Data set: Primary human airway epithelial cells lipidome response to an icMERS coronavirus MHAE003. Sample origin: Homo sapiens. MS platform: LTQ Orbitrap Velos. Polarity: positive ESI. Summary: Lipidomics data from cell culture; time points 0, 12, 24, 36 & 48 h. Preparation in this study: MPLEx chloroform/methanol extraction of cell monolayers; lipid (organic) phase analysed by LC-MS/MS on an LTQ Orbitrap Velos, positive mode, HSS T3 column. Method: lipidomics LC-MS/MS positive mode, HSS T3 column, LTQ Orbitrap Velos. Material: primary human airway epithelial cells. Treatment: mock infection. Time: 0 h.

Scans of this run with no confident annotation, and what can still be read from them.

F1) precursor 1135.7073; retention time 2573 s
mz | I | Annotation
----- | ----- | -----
121.0280 | 51 | C7H5O2+
167.0334 | 47 | C8H7O4+
179.0331 | 23 | 
197.0435 | 34 | 
252.2677 | 104 | C17H34N+
256.2625 | 28 | 
264.2678 | 999 | C18H34N+
274.0913 | 93 | C11H16NO7+
282.2783 | 146 | C18H36NO+
292.1018 | 23 | 
504.5130 | 42 | C34H66NO+
Result: [M+H-H2O]+ of C57H104N2O21; a weak lead is GM3 d18:1/16:0, CCCCCCCCCCCCCC=CC(O)C(COC1OC(CO)C(OC2OC(CO)C(O)C(OC3(C(=O)O)CC(O)C(NC(C)=O)C(C(O)C(O)CO)O3)C2O)C(O)C1O)NC(=O)CCCCCCCCCCCCCCC or something close to it. Class: Sphingolipids.
Structure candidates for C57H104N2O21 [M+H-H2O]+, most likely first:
- GM3 d18:1/16:0, CCCCCCCCCCCCCC=CC(O)C(COC1OC(CO)C(OC2OC(CO)C(O)C(OC3(C(=O)O)CC(O)C(NC(C)=O)C(C(O)C(O)CO)O3)C2O)C(O)C1O)NC(=O)CCCCCCCCCCCCCCC 0.30
- other 0.70

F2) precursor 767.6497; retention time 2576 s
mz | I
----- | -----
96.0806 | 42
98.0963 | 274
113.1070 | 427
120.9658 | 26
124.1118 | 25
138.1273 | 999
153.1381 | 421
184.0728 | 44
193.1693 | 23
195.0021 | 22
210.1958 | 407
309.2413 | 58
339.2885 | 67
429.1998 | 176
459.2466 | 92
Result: Small ions: 153.1381 C9H17N2+, 138.1273 C9H16N+, 113.1070 C6H13N2+, 98.0963 C6H12N+.

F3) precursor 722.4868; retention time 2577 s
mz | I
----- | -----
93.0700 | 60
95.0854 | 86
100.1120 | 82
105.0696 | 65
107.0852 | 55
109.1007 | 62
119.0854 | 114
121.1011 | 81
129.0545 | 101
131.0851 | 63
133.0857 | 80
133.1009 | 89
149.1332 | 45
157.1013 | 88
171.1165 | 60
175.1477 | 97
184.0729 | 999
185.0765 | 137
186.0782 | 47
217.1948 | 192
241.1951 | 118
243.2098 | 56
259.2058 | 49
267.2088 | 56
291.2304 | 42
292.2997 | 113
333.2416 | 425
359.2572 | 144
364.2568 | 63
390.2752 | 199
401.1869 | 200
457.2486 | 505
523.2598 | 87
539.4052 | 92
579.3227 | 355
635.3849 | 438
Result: Small ions: 171.1165 C13H15+, 157.1013 C12H13+, 133.1009 C10H13+, 131.0851 C10H11+, 121.1011 C9H13+, 119.0854 C9H11+, 109.1007 C8H13+, 107.0852 C8H11+, 105.0696 C8H9+, 100.1120 C6H14N+, 95.0854 C7H11+, 93.0700 C7H9+.

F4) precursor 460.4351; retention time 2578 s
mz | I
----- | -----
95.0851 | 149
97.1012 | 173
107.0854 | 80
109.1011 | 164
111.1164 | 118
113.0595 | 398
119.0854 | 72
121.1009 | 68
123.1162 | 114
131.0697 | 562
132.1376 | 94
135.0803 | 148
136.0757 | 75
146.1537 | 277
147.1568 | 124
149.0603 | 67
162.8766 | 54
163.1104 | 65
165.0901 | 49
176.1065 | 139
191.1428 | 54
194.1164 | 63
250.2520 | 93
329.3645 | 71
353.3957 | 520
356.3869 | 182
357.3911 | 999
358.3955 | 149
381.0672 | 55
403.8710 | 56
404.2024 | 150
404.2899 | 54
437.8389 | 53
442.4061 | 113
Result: Small ions: 146.1537 C8H20NO+, 132.1376 C7H18NO+, 123.1162 C9H15+, 121.1009 C9H13+, 119.0854 C9H11+, 111.1164 C8H15+, 109.1011 C8H13+, 107.0854 C8H11+, 97.1012 C7H13+, 95.0851 C7H11+.

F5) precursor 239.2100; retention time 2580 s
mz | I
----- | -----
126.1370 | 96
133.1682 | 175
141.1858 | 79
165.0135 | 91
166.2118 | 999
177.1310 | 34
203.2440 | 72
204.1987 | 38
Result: Ion formula C14H27N2O+; adduct and structure open. A better scan would help confirm this. Some main peaks are unassigned, so the spectrum may be mixed.

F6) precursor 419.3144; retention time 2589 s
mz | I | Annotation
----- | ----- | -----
95.0853 | 75 | C7H11+
97.1009 | 50 | C7H13+
107.0853 | 25 | 
109.1010 | 92 | C8H13+
111.1166 | 58 | C8H15+
121.1008 | 47 | C9H13+
123.0804 | 23 | 
123.1165 | 99 | C9H15+
125.0962 | 30 | 
135.0802 | 45 | C9H11O+
135.1163 | 23 | 
137.1324 | 48 | C10H17+
149.0230 | 999 | C8H5O3+
149.0591 | 53 | C9H9O2+
149.1325 | 32 | 
151.1480 | 29 | 
363.1700 | 61 | 
Result: Ion C26H43O4+, likely [M+H]+ of C26H42O4; structure open. Class: Benzene and substituted derivatives. A better scan would help confirm this.
Structure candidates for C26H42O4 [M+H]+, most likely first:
- Diisononyl phthalate, CC(C)CCCCCCOC(=O)c1ccccc1C(=O)OCCCCCCC(C)C 0.19
- 2-(16-methylheptadecoxycarbonyl)benzoic acid, CC(C)CCCCCCCCCCCCCCCOC(=O)c1ccccc1C(=O)O 0.05
- 2-octadecoxycarbonylbenzoic acid, CCCCCCCCCCCCCCCCCCOC(=O)c1ccccc1C(=O)O 0.05
- Octyl decyl phthalate, CCCCCCCCCCOC(=O)c1ccccc1C(=O)OCCCCCCCC 0.03
- bis(2,3-dimethylheptan-2-yl) benzene-1,2-dicarboxylate, CCCCC(C)C(C)(C)OC(=O)c1ccccc1C(=O)OC(C)(C)C(C)CCCC 0.03
- other 0.65

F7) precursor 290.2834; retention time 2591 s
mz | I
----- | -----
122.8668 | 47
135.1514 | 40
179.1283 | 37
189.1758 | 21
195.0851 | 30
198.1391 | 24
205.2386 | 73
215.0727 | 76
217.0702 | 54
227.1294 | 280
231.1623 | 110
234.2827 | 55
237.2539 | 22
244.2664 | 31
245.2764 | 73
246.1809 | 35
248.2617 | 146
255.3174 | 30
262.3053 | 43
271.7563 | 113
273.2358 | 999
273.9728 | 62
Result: Ion formula C20H36N+; adduct and structure open. A better scan would help confirm this. Some main peaks are unassigned, so the spectrum may be mixed.

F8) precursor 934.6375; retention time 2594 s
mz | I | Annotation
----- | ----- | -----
103.1082 | 30 | 
104.0079 | 37 | 
107.0484 | 60 | C7H7O+
113.0992 | 34 | 
144.1075 | 36 | 
146.0719 | 34 | 
146.9803 | 40 | 
149.0595 | 102 | C9H9O2+
163.1113 | 170 | C11H15O+
175.1991 | 35 | 
204.1537 | 33 | 
219.1737 | 470 | C15H23O+
222.9774 | 32 | 
267.1214 | 75 | C14H19O5+
279.8195 | 36 | 
283.0353 | 35 | 
297.1226 | 32 | 
313.9022 | 34 | 
400.6616 | 36 | 
409.7043 | 33 | 
415.1744 | 923 | C23H27O7+
468.6996 | 37 | 
471.2369 | 999 | C27H35O7+
517.4299 | 43 | 
527.2993 | 910 | C31H43O7+
563.2263 | 236 | 
583.3624 | 127 | C35H51O7+
619.2901 | 167 | 
639.4253 | 74 | C39H59O7+
644.7971 | 32 | 
675.3507 | 145 | 
731.4201 | 132 | 
741.0670 | 36 | 
864.8503 | 35 | 
904.6155 | 39 | 
Result: [M+NH4]+ of C56H84O10; best candidate, uncertain: CC(C)(C)c1cc(CCC(=O)OCC(CO)(COC(=O)CCc2cc(C(C)(C)C)c(O)c(C(C)(C)C)c2)COC(=O)CCc2cc(C(C)(C)C)c(O)c(C(C)(C)C)c2)cc(C(C)(C)C)c1O.
Structure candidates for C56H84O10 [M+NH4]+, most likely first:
- CC(C)(C)c1cc(CCC(=O)OCC(CO)(COC(=O)CCc2cc(C(C)(C)C)c(O)c(C(C)(C)C)c2)COC(=O)CCc2cc(C(C)(C)C)c(O)c(C(C)(C)C)c2)cc(C(C)(C)C)c1O 0.68
- other 0.32

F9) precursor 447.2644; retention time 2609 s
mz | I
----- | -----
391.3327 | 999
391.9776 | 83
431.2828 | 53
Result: Best ion formula, uncertain: C26H40O4P+. A better scan would help confirm this. Some main peaks are unassigned, so the spectrum may be mixed.

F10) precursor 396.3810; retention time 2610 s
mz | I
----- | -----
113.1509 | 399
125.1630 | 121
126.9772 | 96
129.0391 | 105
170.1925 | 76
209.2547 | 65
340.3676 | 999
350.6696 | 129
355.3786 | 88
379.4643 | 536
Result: Ion formula C25H50NO2+; adduct and structure open. A better scan would help confirm this. Some main peaks are unassigned, so the spectrum may be mixed.

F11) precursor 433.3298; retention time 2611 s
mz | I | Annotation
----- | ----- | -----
95.0853 | 468 | C7H11+
97.1011 | 595 | C7H13+
98.9839 | 999 | 
107.0851 | 249 | C8H11+
109.1009 | 618 | C8H13+
111.1165 | 603 | C8H15+
118.1226 | 449 | 
119.1255 | 222 | 
121.1007 | 354 | C9H13+
123.0806 | 248 | C8H11O+
123.1165 | 819 | C9H15+
125.1324 | 197 | C9H17+
135.0804 | 199 | C9H11O+
135.1163 | 339 | C10H15+
137.1322 | 368 | C10H17+
139.0748 | 319 | C8H11O2+
149.0229 | 635 | C8H5O3+
149.0595 | 218 | C9H9O2+
149.1320 | 274 | C11H17+
151.1478 | 213 | C11H19+
153.0906 | 390 | C9H13O2+
163.1481 | 314 | C12H19+
165.1633 | 191 | C12H21+
167.1061 | 214 | C10H15O2+
181.1218 | 330 | C11H17O2+
195.1373 | 236 | C12H19O2+
223.1693 | 231 | C14H23O2+
237.1854 | 198 | C15H25O2+ (C12H20O2 lost)
265.2172 | 191 | C17H29O2+ (C10H16O2 lost)
279.2301 | 220 | C18H31O2+ (C9H14O2 lost)
315.3438 | 340 | 
316.3478 | 210 | 
376.3539 | 259 | 
377.1860 | 906 | 
415.3968 | 370 | 
416.3871 | 322 | 
Result: Best ion formula, uncertain: C27H45O4+.

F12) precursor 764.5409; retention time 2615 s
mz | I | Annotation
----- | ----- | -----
90.0151 | 51 | 
91.0539 | 67 | C7H7+
93.0692 | 58 | C7H9+
95.0854 | 159 | C7H11+
102.9990 | 46 | 
105.0695 | 85 | C8H9+
106.9175 | 70 | 
109.1016 | 71 | C8H13+
117.0696 | 64 | C9H9+
120.9657 | 121 | 
121.1003 | 104 | C9H13+
135.1167 | 84 | C10H15+
136.0818 | 52 | 
184.0727 | 999 | C5H15NO4P+
185.0766 | 92 | 
186.0782 | 89 | 
192.0029 | 145 | 
227.2013 | 111 | C14H27O2+
263.7850 | 50 | 
283.2619 | 124 | C18H35O2+
283.8053 | 58 | 
339.2894 | 82 | C21H39O3+
355.8831 | 60 | 
500.2797 | 66 | 
512.8757 | 56 | 
547.1871 | 55 | 
607.5818 | 50 | 
643.1271 | 62 | 
705.7355 | 57 | 
Result: Best ion formula, uncertain: C40H79NO10P+. Class: Glycerophospholipids.

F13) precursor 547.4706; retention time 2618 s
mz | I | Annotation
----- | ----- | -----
91.0541 | 120 | C7H7+
93.0697 | 110 | C7H9+
95.0854 | 532 | C7H11+
97.0645 | 60 | C6H9O+
97.1009 | 150 | C7H13+
105.0696 | 63 | C8H9+
107.0852 | 98 | C8H11+
109.1009 | 343 | C8H13+
111.1166 | 58 | C8H15+
119.0852 | 211 | C9H11+
121.1009 | 100 | C9H13+
123.0800 | 68 | C8H11O+
123.1165 | 197 | C9H15+
125.0958 | 26 | C8H13O+
125.1320 | 23 | C9H17+
133.1008 | 173 | C10H13+
135.1164 | 114 | C10H15+
137.0957 | 38 | C9H13O+
137.1319 | 110 | C10H17+
140.1432 | 24 | 
147.1162 | 69 | C11H15+
149.1323 | 48 | C11H17+
151.1480 | 35 | C11H19+
153.1268 | 49 | C10H17O+
161.1321 | 74 | C12H17+
163.1479 | 34 | C12H19+
175.1473 | 29 | C13H19+
191.1797 | 34 | C14H23+
210.1836 | 28 | 
217.1943 | 118 | C16H25+
221.2257 | 29 | C16H29+
235.2046 | 90 | C16H27O+
239.2362 | 144 | C16H31O+
313.2726 | 80 | C19H37O3+
529.5067 | 26 | 
547.4691 | 999 | C35H63O4+ (precursor)
Result: Best ion formula, uncertain: C35H63O4+.

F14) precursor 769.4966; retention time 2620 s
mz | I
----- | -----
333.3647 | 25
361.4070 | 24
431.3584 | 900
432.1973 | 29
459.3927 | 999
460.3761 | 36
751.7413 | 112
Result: Best ion formula, uncertain: C40H75NaO10P+. This ion alone may not settle the call.

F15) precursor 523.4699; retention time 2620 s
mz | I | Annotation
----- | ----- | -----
93.0691 | 21 | 
95.0853 | 999 | C7H11+
97.1010 | 217 | C7H13+
99.0921 | 24 | 
108.0442 | 51 | 
109.1009 | 653 | C8H13+
111.1166 | 120 | C8H15+
121.1006 | 47 | C9H13+
123.1165 | 352 | C9H15+
135.1165 | 29 | 
137.1320 | 157 | C10H17+
140.1432 | 30 | 
151.1475 | 51 | C11H19+
165.1634 | 24 | 
180.1750 | 21 | 
193.1943 | 33 | 
211.2048 | 138 | C14H27O+
221.2241 | 27 | 
239.2362 | 59 | C16H31O+
240.2300 | 26 | 
467.3160 | 22 | 
523.4724 | 334 | C33H63O4+ (precursor)
Result: Best ion formula, uncertain: C33H63O4+.
